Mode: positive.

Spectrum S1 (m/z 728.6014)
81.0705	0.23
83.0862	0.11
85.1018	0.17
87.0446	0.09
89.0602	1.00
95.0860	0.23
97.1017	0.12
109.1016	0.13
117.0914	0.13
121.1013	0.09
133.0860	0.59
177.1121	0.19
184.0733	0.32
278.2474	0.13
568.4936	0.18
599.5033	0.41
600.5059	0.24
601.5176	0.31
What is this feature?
Small ions: 121.1013 C9H13+, 117.0914 C6H13O2+, 109.1016 C8H13+, 97.1017 C7H13+, 95.0860 C7H11+, 89.0602 C4H9O2+, 87.0446 C4H7O2+, 85.1018 C6H13+, 83.0862 C6H11+, 81.0705 C6H9+. Commonly read as 89.0602 (polyethylene glycol unit), though other structures fit. Eluted at 6.3 min.

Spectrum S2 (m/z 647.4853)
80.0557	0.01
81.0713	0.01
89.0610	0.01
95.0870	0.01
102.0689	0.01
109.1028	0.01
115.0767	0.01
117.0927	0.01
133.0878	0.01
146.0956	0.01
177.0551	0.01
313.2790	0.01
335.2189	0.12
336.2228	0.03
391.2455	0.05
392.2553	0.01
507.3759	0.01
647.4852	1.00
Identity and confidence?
Tentative composition C37H68NaO7+. A better scan would help confirm this. (p = 0.78). Eluted at 6.4 min.
Peaks: m/z 177.0551 C10H9O3+; m/z 335.2189 C18H32NaO4+; m/z 391.2455 C21H36NaO5+; m/z 647.4852 C37H68NaO7+ precursor

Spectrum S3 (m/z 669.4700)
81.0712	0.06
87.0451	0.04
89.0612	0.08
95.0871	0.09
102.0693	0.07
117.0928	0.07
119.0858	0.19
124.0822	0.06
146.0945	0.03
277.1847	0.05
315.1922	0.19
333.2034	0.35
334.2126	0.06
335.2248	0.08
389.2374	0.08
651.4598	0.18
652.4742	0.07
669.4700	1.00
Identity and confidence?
Tentative composition C39H66NaO7+. Eluted at 6.3 min.

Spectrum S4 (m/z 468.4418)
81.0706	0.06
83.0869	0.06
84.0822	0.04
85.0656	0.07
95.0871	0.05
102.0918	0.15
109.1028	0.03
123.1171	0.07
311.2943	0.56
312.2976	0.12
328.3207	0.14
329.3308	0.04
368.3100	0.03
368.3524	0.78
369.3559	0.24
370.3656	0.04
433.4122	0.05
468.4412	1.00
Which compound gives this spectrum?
[M+H]+ of C29H57NO3; a weak lead is CCCCCCCCCCCCCCCCCC(=O)OCCN1C(C)(C)CC(O)CC1(C)C or something close to it. Class: Fatty Acyls. (p = 0.61). Eluted at 6.4 min.
Chance of each structure for C29H57NO3 [M+H]+: CCCCCCCCCCCCCCCCCC(=O)OCCN1C(C)(C)CC(O)CC1(C)C (0.61); not listed (0.39)
Peaks: m/z 81.0706 C6H9+; m/z 85.0656 C5H9O+; m/z 102.0918 C5H12NO+; m/z 123.1171 C9H15+; m/z 311.2943 C20H39O2+ (loss of C9H19NO); m/z 328.3207 C20H42NO2+ (loss of C9H16O); m/z 368.3524 C23H46NO2+ (loss of C6H12O); m/z 468.4412 C29H58NO3+ precursor

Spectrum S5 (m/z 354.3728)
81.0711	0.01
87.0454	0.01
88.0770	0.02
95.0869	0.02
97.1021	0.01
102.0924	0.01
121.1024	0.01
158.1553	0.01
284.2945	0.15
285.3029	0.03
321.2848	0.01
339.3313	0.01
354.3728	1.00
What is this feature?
Likely amylamine-C18:0, CCCCCCCCCCCCCCCCCC(=O)NCCCCC or a close isomer (C23H47NO, [M+H]+). Class: Fatty Acyls. (p = 0.84). Eluted at 6.4 min.
Chance of each structure for C23H47NO [M+H]+: amylamine-C18:0, CCCCCCCCCCCCCCCCCC(=O)NCCCCC (0.05); CCCCCCCCCCCCCCCCCC(=O)NCC(C)CC (in silico) (0.05); N-(3-methylbutyl)octadecanamide, CCCCCCCCCCCCCCCCCC(=O)NCCC(C)C (0.04); not listed (0.86)
Peaks: m/z 97.1021 C7H13+; m/z 102.0924 C5H12NO+; m/z 121.1024 C9H13+; m/z 158.1553 C9H20NO+ (loss of C14H28); m/z 284.2945 C18H38NO+ (loss of C5H10); m/z 354.3728 C23H48NO+ precursor

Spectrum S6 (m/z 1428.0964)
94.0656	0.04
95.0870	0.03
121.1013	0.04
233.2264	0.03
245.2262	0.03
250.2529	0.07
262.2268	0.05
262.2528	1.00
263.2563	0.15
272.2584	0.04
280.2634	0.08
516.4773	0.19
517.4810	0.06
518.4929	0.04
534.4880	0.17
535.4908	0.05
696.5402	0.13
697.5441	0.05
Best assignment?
Tentatively the lipid HexCer 34:2;O3 (C40H75NO9, [2M+H]+). This ion alone may not settle the call. (p = 0.52). Eluted at 6.4 min.
Peaks: m/z 121.1013 C9H13+; m/z 250.2529 C17H32N+; m/z 262.2528 C18H32N+; m/z 280.2634 C18H34NO+; m/z 516.4773 C34H62NO2+

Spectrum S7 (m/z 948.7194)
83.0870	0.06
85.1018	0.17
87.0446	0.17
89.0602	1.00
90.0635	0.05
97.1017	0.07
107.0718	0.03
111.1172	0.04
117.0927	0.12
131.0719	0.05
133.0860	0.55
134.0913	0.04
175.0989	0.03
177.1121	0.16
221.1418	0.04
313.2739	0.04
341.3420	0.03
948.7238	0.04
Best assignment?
Likely formula C48H98O16 ([M+NH4]+, ion C48H102NO16+). (p = 0.89). Eluted at 6.2 min.
Chance of each structure for C48H98O16 [M+NH4]+: CCCCCCCCCCCCCCCCCCOCCOCCOCCOCCOCCOCCOCCOCCOCCOCCOCCOCCOCCOCCOCCO (0.48); not listed (0.52)
Peaks: m/z 85.1018 C6H13+; m/z 87.0446 C4H7O2+; m/z 89.0602 C4H9O2+; m/z 97.1017 C7H13+; m/z 111.1172 C8H15+; m/z 133.0860 C6H13O3+; m/z 177.1121 C8H17O4+; m/z 948.7238 C48H102NO16+ precursor

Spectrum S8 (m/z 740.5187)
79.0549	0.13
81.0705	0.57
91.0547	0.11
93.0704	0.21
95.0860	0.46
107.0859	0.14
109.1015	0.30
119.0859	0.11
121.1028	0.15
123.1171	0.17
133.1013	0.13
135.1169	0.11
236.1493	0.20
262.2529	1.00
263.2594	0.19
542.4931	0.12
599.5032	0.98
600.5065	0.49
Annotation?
Tentative composition C41H75NO8P+. A better scan would help confirm this. (p = 0.76). Eluted at 6.4 min.
Peaks: m/z 79.0549 C6H7+; m/z 81.0705 C6H9+; m/z 91.0547 C7H7+; m/z 93.0704 C7H9+; m/z 95.0860 C7H11+; m/z 107.0859 C8H11+; m/z 109.1015 C8H13+; m/z 119.0859 C9H11+; m/z 123.1171 C9H15+; m/z 133.1013 C10H13+; m/z 135.1169 C10H15+; m/z 236.1493 C10H22NO5+; m/z 262.2529 C18H32N+; m/z 542.4931 C36H64NO2+ (loss of C5H11O6P); m/z 599.5032 C39H67O4+ (loss of C2H8NO4P)

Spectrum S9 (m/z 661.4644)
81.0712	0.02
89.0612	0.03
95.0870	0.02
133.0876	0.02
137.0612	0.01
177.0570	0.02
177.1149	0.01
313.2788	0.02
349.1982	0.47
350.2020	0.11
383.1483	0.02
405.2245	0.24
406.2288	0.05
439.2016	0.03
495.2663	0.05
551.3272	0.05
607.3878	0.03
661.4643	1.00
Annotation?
The ion is C34H70KO9+. This ion alone may not settle the call. Eluted at 6.3 min.

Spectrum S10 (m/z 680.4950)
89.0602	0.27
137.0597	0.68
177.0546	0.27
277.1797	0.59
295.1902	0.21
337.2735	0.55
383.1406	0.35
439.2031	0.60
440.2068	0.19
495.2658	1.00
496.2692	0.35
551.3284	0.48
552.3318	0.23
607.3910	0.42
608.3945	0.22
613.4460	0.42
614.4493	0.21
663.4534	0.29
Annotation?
Small ions: 89.0602 C4H9O2+. Commonly read as 89.0602 (polyethylene glycol unit), though other structures fit. Eluted at 6.1 min.

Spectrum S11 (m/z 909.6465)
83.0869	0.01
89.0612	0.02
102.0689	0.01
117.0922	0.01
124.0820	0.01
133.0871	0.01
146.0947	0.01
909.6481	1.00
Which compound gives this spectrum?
Tentative composition C46H94NaO15+. This ion alone may not settle the call. Eluted at 6.2 min.

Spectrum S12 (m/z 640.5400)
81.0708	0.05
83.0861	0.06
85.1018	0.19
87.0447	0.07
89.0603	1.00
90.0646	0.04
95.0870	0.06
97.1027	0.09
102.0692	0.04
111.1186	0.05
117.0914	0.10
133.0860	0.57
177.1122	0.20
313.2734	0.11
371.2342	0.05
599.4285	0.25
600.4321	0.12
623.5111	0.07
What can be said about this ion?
[M+NH4]+ of C34H70O9; a weak lead is CCCCCCCCCCCCCCCCCCOCCOCCOCCOCCOCCOCCOCCOCCO or something close to it. Class: Organooxygen compounds. (p = 0.59). Eluted at 6.3 min.
Chance of each structure for C34H70O9 [M+NH4]+: CCCCCCCCCCCCCCCCCCOCCOCCOCCOCCOCCOCCOCCOCCO (0.59); not listed (0.41)
Peaks: m/z 81.0708 C6H9+; m/z 83.0861 C6H11+; m/z 85.1018 C6H13+; m/z 87.0447 C4H7O2+; m/z 117.0914 C6H13O2+; m/z 313.2734 C19H37O3+; m/z 623.5111 C34H71O9+ (loss of NH3)

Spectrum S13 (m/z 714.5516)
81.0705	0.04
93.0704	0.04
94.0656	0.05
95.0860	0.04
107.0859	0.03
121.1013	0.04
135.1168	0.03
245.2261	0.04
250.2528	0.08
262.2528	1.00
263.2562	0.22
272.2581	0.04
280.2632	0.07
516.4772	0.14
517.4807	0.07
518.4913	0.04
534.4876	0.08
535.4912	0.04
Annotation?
Tentatively the lipid HexCer 34:2;O3 (C40H75NO9, [M+H]+). (p = 0.52). Eluted at 6.4 min.
Peaks: m/z 94.0656 C6H8N+; m/z 95.0860 C7H11+; m/z 121.1013 C9H13+; m/z 250.2528 C17H32N+; m/z 262.2528 C18H32N+; m/z 280.2632 C18H34NO+; m/z 516.4772 C34H62NO2+ (loss of C6H14O7); m/z 534.4876 C34H64NO3+ (loss of C6H12O6); m/z 535.4912 C38H63O+ (loss of C2H13NO8)

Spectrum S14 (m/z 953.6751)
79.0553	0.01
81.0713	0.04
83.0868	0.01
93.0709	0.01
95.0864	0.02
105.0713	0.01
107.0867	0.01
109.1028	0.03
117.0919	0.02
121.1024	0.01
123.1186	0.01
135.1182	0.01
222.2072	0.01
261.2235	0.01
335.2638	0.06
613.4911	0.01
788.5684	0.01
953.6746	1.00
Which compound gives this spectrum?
Tentative composition C48H98NaO16+. This ion alone may not settle the call. Eluted at 6.2 min.

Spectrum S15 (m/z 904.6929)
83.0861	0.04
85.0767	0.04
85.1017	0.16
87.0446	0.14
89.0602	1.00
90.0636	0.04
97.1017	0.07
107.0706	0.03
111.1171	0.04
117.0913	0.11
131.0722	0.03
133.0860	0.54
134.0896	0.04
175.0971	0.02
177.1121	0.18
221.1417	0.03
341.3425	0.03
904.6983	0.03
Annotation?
Likely formula C46H94O15 ([M+NH4]+, ion C46H98NO15+). Class: Organooxygen compounds. (p = 0.88). Eluted at 6.2 min.
Chance of each structure for C46H94O15 [M+NH4]+: CCCCCCCCCCCCCCCCCCOCCOCCOCCOCCOCCOCCOCCOCCOCCOCCOCCOCCOCCOCCO (0.48); not listed (0.52)
Peaks: m/z 83.0861 C6H11+; m/z 85.1017 C6H13+; m/z 87.0446 C4H7O2+; m/z 89.0602 C4H9O2+; m/z 97.1017 C7H13+; m/z 111.1171 C8H15+; m/z 117.0913 C6H13O2+; m/z 133.0860 C6H13O3+; m/z 177.1121 C8H17O4+; m/z 904.6983 C46H98NO15+ precursor

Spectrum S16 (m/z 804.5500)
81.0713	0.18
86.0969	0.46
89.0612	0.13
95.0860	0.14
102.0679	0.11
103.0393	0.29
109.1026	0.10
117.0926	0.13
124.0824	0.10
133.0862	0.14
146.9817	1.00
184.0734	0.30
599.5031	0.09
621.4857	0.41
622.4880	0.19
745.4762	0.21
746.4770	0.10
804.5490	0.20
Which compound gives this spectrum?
Probably PC 36:4, C44H80NO8P, as [M+Na]+. (p = 0.82). Eluted at 6.1 min.
Peaks: m/z 86.0969 C5H12N+; m/z 95.0860 C7H11+; m/z 103.0393 C4H7O3+; m/z 146.9817 C2H5NaO4P+; m/z 745.4762 C41H71NaO8P+ (loss of C3H9N); m/z 804.5490 C44H80NNaO8P+ precursor

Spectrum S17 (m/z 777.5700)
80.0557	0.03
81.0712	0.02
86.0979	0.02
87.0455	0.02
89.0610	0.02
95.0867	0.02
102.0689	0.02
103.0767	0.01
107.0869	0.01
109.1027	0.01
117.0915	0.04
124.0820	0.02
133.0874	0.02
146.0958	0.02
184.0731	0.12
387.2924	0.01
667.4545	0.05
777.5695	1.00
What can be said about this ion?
Small ions: 117.0915 C6H13O2+, 95.0867 C7H11+. Eluted at 6.3 min.

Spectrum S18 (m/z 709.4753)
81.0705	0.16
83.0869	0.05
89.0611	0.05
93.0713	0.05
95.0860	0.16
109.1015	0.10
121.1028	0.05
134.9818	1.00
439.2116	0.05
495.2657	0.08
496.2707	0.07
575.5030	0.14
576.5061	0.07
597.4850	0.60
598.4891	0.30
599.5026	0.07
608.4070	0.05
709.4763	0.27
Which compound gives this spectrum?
[M+Na]+ of C38H71O8P; a weak lead is CCCCCC=CCC=CCCCCCCCCCC(=O)OC(COC(=O)CCCCCCCCCCCCC)COP(=O)(O)OC or something close to it. Class: Glycerophospholipids. (p = 0.52). Eluted at 6.3 min.
Chance of each structure for C38H71O8P [M+Na]+: CCCCCC=CCC=CCCCCCCCC(=O)OC(COC(=O)CCCCCCCCCCCCCCC)COP(=O)(O)OC (0.21); CCCC=CCC=CCCCCCCCC(=O)OC(COC(=O)CCCCCCCCCCCCCCCCC)COP(=O)(O)OC (0.04); CCCCCC=CCC=CCCCCCCCCCC(=O)OC(COC(=O)CCCCCCCCCCCCC)COP(=O)(O)OC (0.03); CCCCCCC=CCC=CCCCCCCCC(=O)OC(COC(=O)CCCCCCCCCCCCCC)COP(=O)(O)OC (0.03); not listed (0.69)
Peaks: m/z 81.0705 C6H9+; m/z 95.0860 C7H11+; m/z 109.1015 C8H13+; m/z 134.9818 CH5NaO4P+; m/z 599.5026 C37H68NaO4+ (loss of CH3O4P); m/z 709.4763 C38H71NaO8P+ precursor

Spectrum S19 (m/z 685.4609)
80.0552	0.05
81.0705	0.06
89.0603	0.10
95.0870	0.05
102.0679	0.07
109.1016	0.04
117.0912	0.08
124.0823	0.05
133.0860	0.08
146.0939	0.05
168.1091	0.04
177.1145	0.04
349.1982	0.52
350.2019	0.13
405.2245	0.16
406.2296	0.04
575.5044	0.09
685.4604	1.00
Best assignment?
Small ions: 109.1016 C8H13+, 89.0603 C4H9O2+, 81.0705 C6H9+. Commonly read as 89.0603 (polyethylene glycol unit), though other structures fit. Eluted at 6.1 min.

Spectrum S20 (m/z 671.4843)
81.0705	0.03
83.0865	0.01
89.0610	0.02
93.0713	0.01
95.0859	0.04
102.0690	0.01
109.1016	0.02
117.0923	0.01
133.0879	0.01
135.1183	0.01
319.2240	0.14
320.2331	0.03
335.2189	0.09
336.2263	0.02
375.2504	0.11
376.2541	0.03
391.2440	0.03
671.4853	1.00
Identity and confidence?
Tentative composition C39H68NaO7+. Eluted at 6.2 min.
Peaks: m/z 81.0705 C6H9+; m/z 83.0865 C6H11+; m/z 95.0859 C7H11+; m/z 109.1016 C8H13+; m/z 117.0923 C6H13O2+; m/z 319.2240 C18H32NaO3+; m/z 335.2189 C18H32NaO4+; m/z 375.2504 C21H36NaO4+; m/z 671.4853 C39H68NaO7+ precursor

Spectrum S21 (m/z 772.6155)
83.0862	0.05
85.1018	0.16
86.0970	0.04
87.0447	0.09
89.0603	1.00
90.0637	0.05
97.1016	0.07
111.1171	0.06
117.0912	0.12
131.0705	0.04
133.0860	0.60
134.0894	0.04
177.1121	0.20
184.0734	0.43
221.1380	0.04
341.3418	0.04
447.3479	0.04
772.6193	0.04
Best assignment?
Small ions: 111.1171 C8H15+, 97.1016 C7H13+, 89.0603 C4H9O2+, 87.0447 C4H7O2+, 85.1018 C6H13+, 83.0862 C6H11+. Commonly read as 89.0603 (polyethylene glycol unit), though other structures fit. Eluted at 6.3 min.

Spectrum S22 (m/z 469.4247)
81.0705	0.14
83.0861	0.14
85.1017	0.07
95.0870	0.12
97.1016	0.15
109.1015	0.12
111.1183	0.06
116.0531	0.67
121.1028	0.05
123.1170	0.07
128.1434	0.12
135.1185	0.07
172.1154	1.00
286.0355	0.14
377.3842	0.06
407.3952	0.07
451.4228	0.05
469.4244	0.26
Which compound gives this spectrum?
The ion is C29H57O4+. A better scan would help confirm this. Some main peaks are unassigned, so the spectrum may be mixed. Eluted at 6.1 min.

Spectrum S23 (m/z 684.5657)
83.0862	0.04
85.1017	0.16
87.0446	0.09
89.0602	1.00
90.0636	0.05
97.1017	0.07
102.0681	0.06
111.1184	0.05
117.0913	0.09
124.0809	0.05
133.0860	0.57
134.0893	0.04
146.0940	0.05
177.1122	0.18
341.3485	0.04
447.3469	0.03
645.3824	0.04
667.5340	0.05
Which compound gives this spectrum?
[M+NH4]+ of C36H74O10; a weak lead is CCCCCCCCCCCCCCCCCCOCCOCCOCCOCCOCCOCCOCCOCCOCCO or something close to it. Class: Organooxygen compounds. (p = 0.54). Eluted at 6.3 min.
Chance of each structure for C36H74O10 [M+NH4]+: CCCCCCCCCCCCCCCCCCOCCOCCOCCOCCOCCOCCOCCOCCOCCO (0.54); not listed (0.46)
Peaks: m/z 83.0862 C6H11+; m/z 85.1017 C6H13+; m/z 87.0446 C4H7O2+; m/z 97.1017 C7H13+; m/z 117.0913 C6H13O2+; m/z 667.5340 C36H75O10+ (loss of NH3)

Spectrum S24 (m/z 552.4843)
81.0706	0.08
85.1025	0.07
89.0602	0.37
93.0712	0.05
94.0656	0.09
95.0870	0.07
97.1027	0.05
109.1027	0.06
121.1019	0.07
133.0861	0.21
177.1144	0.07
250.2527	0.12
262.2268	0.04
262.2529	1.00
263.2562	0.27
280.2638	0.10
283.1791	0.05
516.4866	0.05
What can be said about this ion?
The ion is C30H66NO7+. Class: Organooxygen compounds. A better scan would help confirm this. (p = 0.96). Eluted at 6.3 min.
Peaks: m/z 81.0706 C6H9+; m/z 121.1019 C9H13+; m/z 250.2527 C17H32N+; m/z 262.2529 C18H32N+; m/z 280.2638 C18H34NO+

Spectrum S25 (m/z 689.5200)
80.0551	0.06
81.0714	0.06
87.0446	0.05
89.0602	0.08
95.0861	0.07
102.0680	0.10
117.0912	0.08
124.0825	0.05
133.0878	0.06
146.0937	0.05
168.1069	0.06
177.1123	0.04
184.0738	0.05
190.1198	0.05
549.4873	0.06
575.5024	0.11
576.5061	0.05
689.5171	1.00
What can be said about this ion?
Small ions: 95.0861 C7H11+, 89.0602 C4H9O2+, 87.0446 C4H7O2+. Commonly read as 89.0602 (polyethylene glycol unit), though other structures fit. Eluted at 6.3 min.

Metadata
Organism: Zea mays
MS platform: Q-Exactive
Sample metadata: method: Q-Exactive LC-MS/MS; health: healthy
Project: 3D-Maize I
